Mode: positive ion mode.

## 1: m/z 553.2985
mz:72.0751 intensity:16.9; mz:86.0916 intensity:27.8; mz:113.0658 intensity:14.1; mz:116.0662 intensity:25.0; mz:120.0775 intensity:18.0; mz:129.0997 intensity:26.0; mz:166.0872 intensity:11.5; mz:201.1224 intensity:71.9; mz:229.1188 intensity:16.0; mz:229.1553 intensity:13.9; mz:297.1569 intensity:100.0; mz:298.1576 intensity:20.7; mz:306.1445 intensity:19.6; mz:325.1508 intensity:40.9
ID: Low-mass fragments fit 166.0872 C9H12NO2+. Eluted at 3.9 min.

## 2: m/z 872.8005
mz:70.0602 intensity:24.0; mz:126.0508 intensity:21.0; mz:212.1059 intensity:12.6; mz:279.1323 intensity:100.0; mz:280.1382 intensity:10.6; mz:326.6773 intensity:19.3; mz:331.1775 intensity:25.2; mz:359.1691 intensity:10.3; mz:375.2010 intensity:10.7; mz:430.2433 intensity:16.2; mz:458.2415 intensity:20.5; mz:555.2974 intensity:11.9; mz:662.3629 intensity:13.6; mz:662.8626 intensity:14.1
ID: Not annotated. Eluted at 4.5 min.

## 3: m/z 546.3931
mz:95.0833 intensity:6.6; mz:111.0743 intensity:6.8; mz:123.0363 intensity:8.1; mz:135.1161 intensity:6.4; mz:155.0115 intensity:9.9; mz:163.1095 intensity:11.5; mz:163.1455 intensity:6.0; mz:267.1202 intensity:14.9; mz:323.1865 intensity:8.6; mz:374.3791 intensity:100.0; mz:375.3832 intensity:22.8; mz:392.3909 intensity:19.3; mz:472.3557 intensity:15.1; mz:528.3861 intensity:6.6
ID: Tentative formulas, best first: C27H58NNaO6P+, score 0.25. Low-mass fragments fit 135.1161 C10H15+. Eluted at 9.8 min.

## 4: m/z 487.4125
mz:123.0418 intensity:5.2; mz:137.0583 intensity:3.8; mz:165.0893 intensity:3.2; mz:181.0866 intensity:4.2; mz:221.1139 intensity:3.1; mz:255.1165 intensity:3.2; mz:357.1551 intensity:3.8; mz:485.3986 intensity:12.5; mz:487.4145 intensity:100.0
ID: Tentative formulas, best first: C30H56NaO3+, score 0.09. Eluted at 11.3 min.

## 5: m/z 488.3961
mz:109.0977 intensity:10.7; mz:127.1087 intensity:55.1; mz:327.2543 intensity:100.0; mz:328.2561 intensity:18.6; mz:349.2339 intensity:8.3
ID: Tentative composition C27H54NO6+. Eluted at 11.8 min.
Fragment ions: 327.2543 C19H35O4+

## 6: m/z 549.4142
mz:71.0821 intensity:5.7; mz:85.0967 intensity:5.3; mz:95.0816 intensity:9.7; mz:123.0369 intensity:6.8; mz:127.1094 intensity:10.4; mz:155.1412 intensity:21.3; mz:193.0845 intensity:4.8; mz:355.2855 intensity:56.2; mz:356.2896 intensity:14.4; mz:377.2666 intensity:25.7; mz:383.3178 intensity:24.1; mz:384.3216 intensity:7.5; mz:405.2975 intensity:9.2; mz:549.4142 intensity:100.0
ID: Tentative composition C31H58NaO6+. Eluted at 12.8 min.
Fragment ions: 549.4142 C31H58NaO6+ (precursor) | 405.2975 C23H42NaO4+ | 383.3178 C23H43O4+ | 377.2666 C21H38NaO4+ | 355.2855 C21H39O4+ | 193.0845 C9H14NaO3+

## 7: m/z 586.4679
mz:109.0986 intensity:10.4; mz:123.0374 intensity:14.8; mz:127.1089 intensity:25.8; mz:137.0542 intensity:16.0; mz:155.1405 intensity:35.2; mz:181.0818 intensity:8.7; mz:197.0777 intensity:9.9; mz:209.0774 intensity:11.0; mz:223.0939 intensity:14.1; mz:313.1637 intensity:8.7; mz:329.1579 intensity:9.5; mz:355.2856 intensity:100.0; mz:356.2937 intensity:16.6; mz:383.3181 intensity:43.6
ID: Composition C33H64NO7+; not identified further. Eluted at 12.9 min.

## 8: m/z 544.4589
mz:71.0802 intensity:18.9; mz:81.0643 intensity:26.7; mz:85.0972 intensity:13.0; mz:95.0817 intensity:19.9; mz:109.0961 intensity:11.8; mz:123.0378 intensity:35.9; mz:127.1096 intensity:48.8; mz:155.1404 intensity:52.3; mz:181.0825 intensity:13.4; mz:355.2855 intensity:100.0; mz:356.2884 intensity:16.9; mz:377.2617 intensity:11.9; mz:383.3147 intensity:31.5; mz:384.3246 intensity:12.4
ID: Likely formula C31H58O6 ([M+NH4]+, ion C31H62NO6+). Much of the strong signal is not assigned to this ion. Eluted at 12.9 min.

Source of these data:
Sample origin: Homo sapiens
Acquired on: maXis
Run details: method: Bruker maXis Impact II, C18 reversed-phase LC-MS/MS; material: sputum; clinical group: cystic fibrosis; extract: ethyl acetate and methanol
Dataset: Longitudinal CF Sputum Samples
Keywords: Cystic Fibrosis
MassIVE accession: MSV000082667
